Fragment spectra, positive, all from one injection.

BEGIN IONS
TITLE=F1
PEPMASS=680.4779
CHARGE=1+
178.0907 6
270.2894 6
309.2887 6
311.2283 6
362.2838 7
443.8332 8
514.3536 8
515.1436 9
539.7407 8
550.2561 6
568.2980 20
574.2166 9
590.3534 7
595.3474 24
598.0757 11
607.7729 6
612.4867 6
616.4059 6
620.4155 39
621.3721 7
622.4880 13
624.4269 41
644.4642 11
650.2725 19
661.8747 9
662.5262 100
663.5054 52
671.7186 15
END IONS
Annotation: Best ion formula, uncertain: C42H67NO4P+. Another ion of the same compound would help confirm this. Some main peaks are unassigned, so the spectrum may be mixed. Retention time: 90.1 min.

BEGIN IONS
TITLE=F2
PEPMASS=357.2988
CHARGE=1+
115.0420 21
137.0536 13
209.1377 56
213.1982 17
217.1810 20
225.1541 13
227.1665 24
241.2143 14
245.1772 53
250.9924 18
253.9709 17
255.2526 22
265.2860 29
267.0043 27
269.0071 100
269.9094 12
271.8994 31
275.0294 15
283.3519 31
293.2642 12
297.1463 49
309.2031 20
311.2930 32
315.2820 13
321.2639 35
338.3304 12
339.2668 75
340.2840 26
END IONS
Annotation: Best ion formula, uncertain: C21H41O4+. Some main peaks are unassigned, so the spectrum may be mixed. Retention time: 90.0 min.

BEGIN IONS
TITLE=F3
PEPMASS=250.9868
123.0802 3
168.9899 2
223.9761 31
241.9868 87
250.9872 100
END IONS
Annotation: Reads as inorganic or metal-containing ion. Confidence 0.80. Retention time: 90.1 min.

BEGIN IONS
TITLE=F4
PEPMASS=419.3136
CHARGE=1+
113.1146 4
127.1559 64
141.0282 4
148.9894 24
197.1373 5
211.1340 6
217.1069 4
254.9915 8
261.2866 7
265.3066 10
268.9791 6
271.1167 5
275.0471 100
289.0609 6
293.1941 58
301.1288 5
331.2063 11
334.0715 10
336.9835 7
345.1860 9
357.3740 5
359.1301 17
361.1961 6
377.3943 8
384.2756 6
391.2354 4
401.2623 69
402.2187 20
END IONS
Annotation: Best ion formula, uncertain: C26H43O4+. A better scan would help confirm this. Some main peaks are unassigned, so the spectrum may be mixed. Retention time: 90.0 min.

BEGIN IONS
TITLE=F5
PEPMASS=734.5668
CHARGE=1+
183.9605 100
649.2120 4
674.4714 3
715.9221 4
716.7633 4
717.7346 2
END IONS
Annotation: Composition C40H81NO8P+; not identified further. A better scan would help confirm this. Some main peaks are unassigned, so the spectrum may be mixed. Retention time: 89.5 min.

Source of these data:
Source: Mus musculus
Instrument: LTQ Orbitrap Velos
Extract: MPLEx chloroform/methanol, lipid phase
Treatment: mock (PBS)
Material: brain cortex
Time: 6 days
Strain: C57BL/6J
Method: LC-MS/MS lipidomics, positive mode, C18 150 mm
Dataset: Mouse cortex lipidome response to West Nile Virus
Keywords: omics, lipidomics, WNV
